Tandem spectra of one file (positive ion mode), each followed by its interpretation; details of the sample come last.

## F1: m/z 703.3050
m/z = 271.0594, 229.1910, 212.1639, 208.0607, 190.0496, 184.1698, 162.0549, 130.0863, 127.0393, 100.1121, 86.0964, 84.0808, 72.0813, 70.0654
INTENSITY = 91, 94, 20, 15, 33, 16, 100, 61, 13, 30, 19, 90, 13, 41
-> By mass alone: 130.0863 C6H12NO2+, 127.0393 C6H7O3+, 100.1121 C6H14N+, 86.0964 C5H12N+, 84.0808 C5H10N+, 72.0813 C4H10N+, 70.0654 C4H8N+. Often a marker: 86.0964 (leucine or isoleucine immonium), 84.0808 (lysine or pipecolate immonium), 70.0654 (proline immonium); isomers are possible. No confident formula. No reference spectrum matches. Eluted at 3.5 min.

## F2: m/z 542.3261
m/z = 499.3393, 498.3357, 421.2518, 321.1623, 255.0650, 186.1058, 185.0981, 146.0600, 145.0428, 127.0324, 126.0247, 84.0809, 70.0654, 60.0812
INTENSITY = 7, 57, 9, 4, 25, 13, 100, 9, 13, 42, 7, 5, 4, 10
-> Mass differences fit CO2 to 498.3357. By mass alone: 60.0812 C3H10N+. No confident formula. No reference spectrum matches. Eluted at 3.6 min.

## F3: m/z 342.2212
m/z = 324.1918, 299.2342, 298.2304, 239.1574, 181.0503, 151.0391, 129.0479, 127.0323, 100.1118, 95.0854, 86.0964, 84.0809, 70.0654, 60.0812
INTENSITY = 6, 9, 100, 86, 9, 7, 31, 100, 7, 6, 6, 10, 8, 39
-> By mass alone: 100.1118 C6H14N+, 95.0854 C7H11+, 86.0964 C5H12N+, 84.0809 C5H10N+, 70.0654 C4H8N+, 60.0812 C3H10N+. No confident formula. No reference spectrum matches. Eluted at 3.6 min.

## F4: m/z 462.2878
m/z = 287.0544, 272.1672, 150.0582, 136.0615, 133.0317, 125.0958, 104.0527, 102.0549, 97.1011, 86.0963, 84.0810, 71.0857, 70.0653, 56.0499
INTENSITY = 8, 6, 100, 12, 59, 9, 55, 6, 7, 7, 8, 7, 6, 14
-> Ion formula probably C23H44NO6S+. Confidence 0.72. Eluted at 3.5 min.
Annotated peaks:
56.0499: C3H6N+
70.0653: C4H8N+
71.0857: C5H11+
84.0810: C5H10N+
86.0963: C5H12N+
97.1011: C7H13+
102.0549: C4H8NO2+
104.0527: C4H10NS+
125.0958: C8H13O+
133.0317: C5H9O2S+
150.0582: C5H12NO2S+
272.1672: C14H26NO2S+

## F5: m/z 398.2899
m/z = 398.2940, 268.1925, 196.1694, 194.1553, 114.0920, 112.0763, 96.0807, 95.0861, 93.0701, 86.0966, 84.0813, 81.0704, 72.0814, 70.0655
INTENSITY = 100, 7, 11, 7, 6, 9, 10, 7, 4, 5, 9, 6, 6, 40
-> Ranked ion formulas (unconfirmed): C22H40NO5+, score 0.72. Under C22H40NO5+: main product ions: 196.1694 C12H22NO+, 95.0861 C7H11+, 93.0701 C7H9+, 81.0704 C6H9+. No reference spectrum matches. Eluted at 3.7 min.

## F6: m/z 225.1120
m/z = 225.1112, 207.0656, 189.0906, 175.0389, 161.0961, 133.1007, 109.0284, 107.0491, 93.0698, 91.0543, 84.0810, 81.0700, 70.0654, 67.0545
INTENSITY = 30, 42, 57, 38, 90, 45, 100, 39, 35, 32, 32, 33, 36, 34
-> Mass differences fit 2 H2O to 189.0906, CH2O2 + H2O to 161.0961, C5H8O4 to 93.0698. By mass alone: 133.1007 C10H13+, 109.0284 C6H5O2+, 107.0491 C7H7O+, 93.0698 C7H9+, 91.0543 C7H7+, 84.0810 C5H10N+, 81.0700 C6H9+, 70.0654 C4H8N+, 67.0545 C5H7+. Often a marker: 91.0543 (benzyl or tropylium), 84.0810 (lysine or pipecolate immonium), 70.0654 (proline immonium); isomers are possible. No confident formula. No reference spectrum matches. Eluted at 3.5 min.

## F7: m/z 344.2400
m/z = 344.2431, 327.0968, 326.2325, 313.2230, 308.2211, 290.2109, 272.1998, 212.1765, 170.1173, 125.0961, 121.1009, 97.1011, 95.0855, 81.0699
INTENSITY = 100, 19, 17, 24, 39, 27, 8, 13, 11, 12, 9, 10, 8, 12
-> Ion formula probably C18H34NO5+. Confidence 0.79. Eluted at 3.5 min.
Annotated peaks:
81.0699: C6H9+
95.0855: C7H11+
97.1011: C7H13+
121.1009: C9H13+
125.0961: C8H13O+
170.1173: C9H16NO2+
272.1998: C18H26NO+
290.2109: C18H28NO2+
308.2211: C18H30NO3+
326.2325: C18H32NO4+
344.2431: C18H34NO5+ (precursor)

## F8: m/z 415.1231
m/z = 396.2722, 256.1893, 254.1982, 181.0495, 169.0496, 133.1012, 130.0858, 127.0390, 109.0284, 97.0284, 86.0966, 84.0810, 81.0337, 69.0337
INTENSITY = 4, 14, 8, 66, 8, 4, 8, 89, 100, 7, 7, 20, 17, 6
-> By mass alone: 169.0496 C8H9O4+, 127.0390 C6H7O3+, 109.0284 C6H5O2+, 97.0284 C5H5O2+, 86.0966 C5H12N+, 84.0810 C5H10N+, 81.0337 C5H5O+, 69.0337 C4H5O+. Often a marker: 84.0810 (lysine or pipecolate immonium); isomers are possible. No confident formula. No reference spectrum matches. Eluted at 3.6 min.

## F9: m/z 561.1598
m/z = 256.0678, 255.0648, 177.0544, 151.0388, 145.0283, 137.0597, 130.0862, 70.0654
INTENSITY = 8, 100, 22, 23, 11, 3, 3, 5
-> Ion formula probably C27H29O13+. Confidence 0.76. Eluted at 3.5 min.
Annotated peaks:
145.0283: C9H5O2+
151.0388: C8H7O3+
177.0544: C10H9O3+
255.0648: C15H11O4+

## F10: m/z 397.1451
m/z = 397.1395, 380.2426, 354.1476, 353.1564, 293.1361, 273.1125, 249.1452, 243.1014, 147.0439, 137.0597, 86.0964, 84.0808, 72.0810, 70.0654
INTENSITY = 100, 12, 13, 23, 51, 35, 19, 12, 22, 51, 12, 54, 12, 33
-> Mass differences fit CO2 to 353.1564. By mass alone: 86.0964 C5H12N+, 84.0808 C5H10N+, 72.0810 C4H10N+, 70.0654 C4H8N+. Often a marker: 86.0964 (leucine or isoleucine immonium), 84.0808 (lysine or pipecolate immonium), 70.0654 (proline immonium); isomers are possible. No confident formula. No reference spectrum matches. Eluted at 3.5 min.

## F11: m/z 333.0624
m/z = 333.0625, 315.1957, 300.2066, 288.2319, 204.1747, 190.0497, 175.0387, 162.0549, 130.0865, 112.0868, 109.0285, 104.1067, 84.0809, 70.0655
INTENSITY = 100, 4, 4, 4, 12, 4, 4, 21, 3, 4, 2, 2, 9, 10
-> [M+Na]+ of C12H14N4O4S, probably Sulfadimethoxine, COc1cc(NS(=O)(=O)c2ccc(N)cc2)nc(OC)n1. This ion alone may not settle the call. Confidence 0.73. Eluted at 3.7 min.
Annotated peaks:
70.0655: C4H8N+
84.0809: C5H10N+
109.0285: C6H5O2+
112.0868: C5H10N3+
130.0865: C6H12NO2+
162.0549: C9H8NO2+
175.0387: C10H7O3+
190.0497: C10H8NO3+
333.0625: C12H14N4NaO4S+ (precursor)

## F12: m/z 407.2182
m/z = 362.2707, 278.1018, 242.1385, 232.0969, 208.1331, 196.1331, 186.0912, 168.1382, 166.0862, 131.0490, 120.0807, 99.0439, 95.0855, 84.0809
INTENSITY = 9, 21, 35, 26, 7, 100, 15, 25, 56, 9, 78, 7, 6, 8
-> By mass alone: 168.1382 C10H18NO+, 120.0807 C8H10N+, 99.0439 C5H7O2+, 95.0855 C7H11+, 84.0809 C5H10N+. Often a marker: 120.0807 (phenylalanine immonium); isomers are possible. Ranked ion formulas (unconfirmed): C21H31N2O6+, score 0.13. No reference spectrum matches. Eluted at 3.7 min.

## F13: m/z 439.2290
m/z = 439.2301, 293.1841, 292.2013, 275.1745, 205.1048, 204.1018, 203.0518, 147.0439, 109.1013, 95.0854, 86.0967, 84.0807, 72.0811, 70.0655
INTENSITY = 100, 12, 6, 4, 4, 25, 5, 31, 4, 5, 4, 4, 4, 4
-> By mass alone: 109.1013 C8H13+, 95.0854 C7H11+, 86.0967 C5H12N+, 84.0807 C5H10N+, 72.0811 C4H10N+, 70.0655 C4H8N+. No confident formula. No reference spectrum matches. Eluted at 3.6 min.

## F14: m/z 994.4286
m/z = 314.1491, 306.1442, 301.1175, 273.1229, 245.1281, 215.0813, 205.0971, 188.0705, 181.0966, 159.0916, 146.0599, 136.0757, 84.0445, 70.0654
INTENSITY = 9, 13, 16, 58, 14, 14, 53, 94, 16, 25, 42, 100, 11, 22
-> By mass alone: 159.0916 C10H11N2+, 136.0757 C8H10NO+, 84.0445 C4H6NO+, 70.0654 C4H8N+. Often a marker: 159.0916 (tryptophan immonium), 136.0757 (tyrosine immonium), 70.0654 (proline immonium); isomers are possible. No confident formula. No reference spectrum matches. Eluted at 3.7 min.

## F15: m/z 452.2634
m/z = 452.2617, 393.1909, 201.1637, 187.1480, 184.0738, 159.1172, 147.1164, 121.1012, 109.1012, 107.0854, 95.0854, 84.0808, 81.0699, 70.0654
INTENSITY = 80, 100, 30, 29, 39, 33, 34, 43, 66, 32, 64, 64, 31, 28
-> Mass differences fit C3H9N to 393.1909. Ranked ion formulas (unconfirmed): C24H38NO7+, score 0.83. Under C24H38NO7+: fragments: 393.1909 C21H29O7+, 201.1637 C15H21+, 187.1480 C14H19+, 159.1172 C12H15+, 147.1164 C11H15+, 121.1012 C9H13+, 109.1012 C8H13+, 107.0854 C8H11+, 95.0854 C7H11+, 81.0699 C6H9+. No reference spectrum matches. Eluted at 3.7 min.

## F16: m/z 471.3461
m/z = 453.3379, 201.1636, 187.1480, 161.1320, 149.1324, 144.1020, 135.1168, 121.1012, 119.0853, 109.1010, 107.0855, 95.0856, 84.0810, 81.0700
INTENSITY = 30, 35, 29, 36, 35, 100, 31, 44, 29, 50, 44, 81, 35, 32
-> By mass alone: 161.1320 C12H17+, 149.1324 C11H17+, 144.1020 C7H14NO2+, 135.1168 C10H15+, 121.1012 C9H13+, 119.0853 C9H11+, 109.1010 C8H13+, 107.0855 C8H11+, 95.0856 C7H11+, 84.0810 C5H10N+, 81.0700 C6H9+. Often a marker: 84.0810 (lysine or pipecolate immonium); isomers are possible. No confident formula. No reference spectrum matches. Eluted at 3.7 min.

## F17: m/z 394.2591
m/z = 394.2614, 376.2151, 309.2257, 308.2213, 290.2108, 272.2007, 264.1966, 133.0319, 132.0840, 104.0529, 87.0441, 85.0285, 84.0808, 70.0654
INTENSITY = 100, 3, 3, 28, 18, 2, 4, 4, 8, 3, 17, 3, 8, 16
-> Ranked ion formulas (unconfirmed): C22H36NO5+, score 0.67. Under C22H36NO5+: assigned ions: 308.2213 C18H30NO3+, 290.2108 C18H28NO2+, 272.2007 C18H26NO+, 264.1966 C16H26NO2+, 87.0441 C4H7O2+, 85.0285 C4H5O2+, 84.0808 C5H10N+, 70.0654 C4H8N+. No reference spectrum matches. Eluted at 3.5 min.

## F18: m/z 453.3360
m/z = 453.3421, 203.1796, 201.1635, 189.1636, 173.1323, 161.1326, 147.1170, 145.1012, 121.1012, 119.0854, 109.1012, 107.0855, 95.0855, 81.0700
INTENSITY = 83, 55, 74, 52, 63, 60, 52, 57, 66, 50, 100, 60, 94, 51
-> By mass alone: 173.1323 C13H17+, 161.1326 C12H17+, 147.1170 C11H15+, 145.1012 C11H13+, 121.1012 C9H13+, 119.0854 C9H11+, 109.1012 C8H13+, 107.0855 C8H11+, 95.0855 C7H11+, 81.0700 C6H9+. No confident formula. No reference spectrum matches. Eluted at 3.7 min.

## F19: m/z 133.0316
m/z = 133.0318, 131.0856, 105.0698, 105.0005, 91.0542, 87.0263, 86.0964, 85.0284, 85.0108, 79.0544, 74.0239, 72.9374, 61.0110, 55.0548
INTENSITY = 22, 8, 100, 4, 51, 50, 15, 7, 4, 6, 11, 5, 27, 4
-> Mass differences fit CH2O2 to 87.0263. By mass alone: 85.0284 C4H5O2+. No confident formula. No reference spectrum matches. Eluted at 3.6 min.

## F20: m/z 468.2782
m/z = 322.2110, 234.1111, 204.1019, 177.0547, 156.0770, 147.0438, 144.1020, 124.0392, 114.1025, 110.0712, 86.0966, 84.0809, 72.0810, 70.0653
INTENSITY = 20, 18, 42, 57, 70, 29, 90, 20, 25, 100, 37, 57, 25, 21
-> By mass alone: 156.0770 C6H10N3O2+, 144.1020 C7H14NO2+, 124.0392 C6H6NO2+, 114.1025 C5H12N3+, 110.0712 C5H8N3+, 86.0966 C5H12N+, 84.0809 C5H10N+, 72.0810 C4H10N+, 70.0653 C4H8N+. Often a marker: 110.0712 (histidine immonium), 84.0809 (lysine or pipecolate immonium), 70.0653 (proline immonium); isomers are possible. No confident formula. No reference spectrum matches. Eluted at 3.5 min.

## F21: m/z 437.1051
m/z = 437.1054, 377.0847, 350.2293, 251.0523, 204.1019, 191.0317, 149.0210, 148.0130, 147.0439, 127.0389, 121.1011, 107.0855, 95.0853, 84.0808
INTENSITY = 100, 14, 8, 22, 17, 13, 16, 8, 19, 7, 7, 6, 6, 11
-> Mass differences fit C2H4O2 to 377.0847. By mass alone: 127.0389 C6H7O3+, 121.1011 C9H13+, 107.0855 C8H11+, 95.0853 C7H11+, 84.0808 C5H10N+. Often a marker: 84.0808 (lysine or pipecolate immonium); isomers are possible. No confident formula. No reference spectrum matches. Eluted at 3.6 min.

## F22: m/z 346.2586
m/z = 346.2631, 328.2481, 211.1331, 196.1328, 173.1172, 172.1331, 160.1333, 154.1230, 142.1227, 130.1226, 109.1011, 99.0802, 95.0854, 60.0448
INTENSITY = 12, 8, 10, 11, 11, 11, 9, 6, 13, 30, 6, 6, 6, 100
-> Likely formula C18H35NO5 ([M+H]+, ion C18H36NO5+). This scan alone may not settle the call. Confidence 0.72. Eluted at 3.6 min.
Annotated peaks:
60.0448: C2H6NO+
95.0854: C7H11+
99.0802: C6H11O+
109.1011: C8H13+
130.1226: C7H16NO+
142.1227: C8H16NO+
154.1230: C9H16NO+
160.1333: C8H18NO2+
172.1331: C9H18NO2+
173.1172: C9H17O3+
328.2481: C18H34NO4+

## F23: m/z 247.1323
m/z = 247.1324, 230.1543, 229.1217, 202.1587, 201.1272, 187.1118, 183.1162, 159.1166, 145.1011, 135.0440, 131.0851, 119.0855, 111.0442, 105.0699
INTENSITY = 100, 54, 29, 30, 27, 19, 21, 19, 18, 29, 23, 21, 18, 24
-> Ion formula C15H19O3+; adduct and structure open. Confidence 1.00. Eluted at 3.6 min.
Annotated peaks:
105.0699: C8H9+
111.0442: C6H7O2+
119.0855: C9H11+
131.0851: C10H11+
135.0440: C8H7O2+
145.1011: C11H13+
159.1166: C12H15+
183.1162: C14H15+
187.1118: C13H15O+
201.1272: C14H17O+
229.1217: C15H17O2+
247.1324: C15H19O3+ (precursor)

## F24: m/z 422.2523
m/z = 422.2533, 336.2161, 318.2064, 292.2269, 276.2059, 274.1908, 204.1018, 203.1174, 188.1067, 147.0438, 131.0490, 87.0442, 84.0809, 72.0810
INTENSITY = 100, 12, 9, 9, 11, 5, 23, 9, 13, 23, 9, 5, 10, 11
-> By mass alone: 87.0442 C4H7O2+, 84.0809 C5H10N+, 72.0810 C4H10N+. Often a marker: 84.0809 (lysine or pipecolate immonium); isomers are possible. No confident formula. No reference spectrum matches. Eluted at 3.5 min.

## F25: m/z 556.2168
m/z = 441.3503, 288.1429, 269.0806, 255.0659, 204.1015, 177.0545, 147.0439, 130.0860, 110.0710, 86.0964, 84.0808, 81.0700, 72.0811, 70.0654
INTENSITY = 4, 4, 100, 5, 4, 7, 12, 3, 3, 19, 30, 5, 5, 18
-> [M+H]+ of C29H33NO10; a weak lead is COc1ccc(-c2coc3cc(OC4OC(COC(=O)CC5CCNCC5)C(O)C(O)C4O)ccc3c2=O)cc1 or something close to it. Confidence 0.55. Eluted at 3.6 min.
Ranked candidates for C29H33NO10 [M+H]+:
COc1ccc(-c2coc3cc(OC4OC(COC(=O)CC5CCNCC5)C(O)C(O)C4O)ccc3c2=O)cc1 55%
COc1ccc(-c2coc3cc(OC4CC(O)C(O)C(COC(=O)CC5CCNCC5O)O4)ccc3c2=O)cc1 (in silico) 3%
other 42%
Annotated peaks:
70.0654: C4H8N+
72.0811: C4H10N+
81.0700: C6H9+
84.0808: C5H10N+
86.0964: C5H12N+
147.0439: C9H7O2+
177.0545: C10H9O3+
204.1015: C12H14NO2+
255.0659: C15H11O4+
269.0806: C16H13O4+
288.1429: C13H22NO6+

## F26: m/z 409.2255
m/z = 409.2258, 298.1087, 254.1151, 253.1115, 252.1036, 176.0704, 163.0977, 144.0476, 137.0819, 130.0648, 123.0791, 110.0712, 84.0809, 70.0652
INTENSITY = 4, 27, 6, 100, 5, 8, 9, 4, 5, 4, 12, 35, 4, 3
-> By mass alone: 163.0977 C8H11N4+, 137.0819 C6H9N4+, 110.0712 C5H8N3+. Often a marker: 110.0712 (histidine immonium); isomers are possible. No confident formula. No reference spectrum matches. Eluted at 3.5 min.

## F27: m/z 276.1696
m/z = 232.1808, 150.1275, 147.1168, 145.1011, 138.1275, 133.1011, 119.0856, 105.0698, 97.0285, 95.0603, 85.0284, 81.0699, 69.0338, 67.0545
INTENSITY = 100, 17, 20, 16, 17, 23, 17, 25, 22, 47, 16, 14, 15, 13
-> Ion formula probably C15H22N3O2+. This scan alone may not settle the call. Confidence 0.89. Eluted at 3.5 min.
Ranked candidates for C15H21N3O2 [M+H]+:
CCCCCc1cccn1C(Cc1cnc[nH]1)C(=O)O (in silico) 10%
other 90%
Annotated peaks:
67.0545: C5H7+
69.0338: C4H5O+
81.0699: C6H9+
85.0284: C4H5O2+
95.0603: C5H7N2+
97.0285: C5H5O2+
105.0698: C8H9+
119.0856: C9H11+
133.1011: C10H13+
138.1275: C9H16N+
145.1011: C11H13+
147.1168: C11H15+
150.1275: C10H16N+
232.1808: C14H22N3+

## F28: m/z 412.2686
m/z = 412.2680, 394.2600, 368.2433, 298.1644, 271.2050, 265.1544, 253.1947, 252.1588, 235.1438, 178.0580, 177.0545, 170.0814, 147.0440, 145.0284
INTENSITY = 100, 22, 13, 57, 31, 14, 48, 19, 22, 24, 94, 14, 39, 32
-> Ion formula probably C22H38NO6+. Confidence 0.80. Eluted at 3.6 min.
Annotated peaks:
145.0284: C9H5O2+
147.0440: C9H7O2+
170.0814: C8H12NO3+
177.0545: C10H9O3+
252.1588: C14H22NO3+
253.1947: C19H25+
271.2050: C19H27O+
298.1644: C15H24NO5+
368.2433: C20H34NO5+
394.2600: C22H36NO5+
412.2680: C22H38NO6+ (precursor)

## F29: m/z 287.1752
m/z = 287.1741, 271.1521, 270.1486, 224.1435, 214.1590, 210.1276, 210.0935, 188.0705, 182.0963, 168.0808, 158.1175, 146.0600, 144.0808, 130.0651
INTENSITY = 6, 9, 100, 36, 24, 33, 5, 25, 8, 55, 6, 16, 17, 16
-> [M+H]+ of C17H22N2O2, probably CCCCCC1NC(C(=O)O)Cc2c1[nH]c1ccccc21. Confidence 0.71. Eluted at 3.7 min.
Ranked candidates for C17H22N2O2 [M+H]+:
CCCCCC1NC(C(=O)O)Cc2c1[nH]c1ccccc21 71%
other 29%
Annotated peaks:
130.0651: C9H8N+ indolylmethyl (quinolinium)
144.0808: C10H10N+
146.0600: C9H8NO+
158.1175: C8H16NO2+
168.0808: C12H10N+
182.0963: C13H12N+
188.0705: C11H10NO2+
210.1276: C15H16N+
214.1590: C15H20N+
224.1435: C16H18N+
270.1486: C17H20NO2+
287.1741: C17H23N2O2+ (precursor)

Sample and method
Source given for the study: C57BL/6N
MS platform: Q Exactive
Latitude and longitude as deposited: 42.06 N, 87.67 W
Material: control food
Time: surgery
Extract: methanol-water (1:1)
Method: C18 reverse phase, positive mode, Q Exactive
Dataset: ONR Primary - Stool
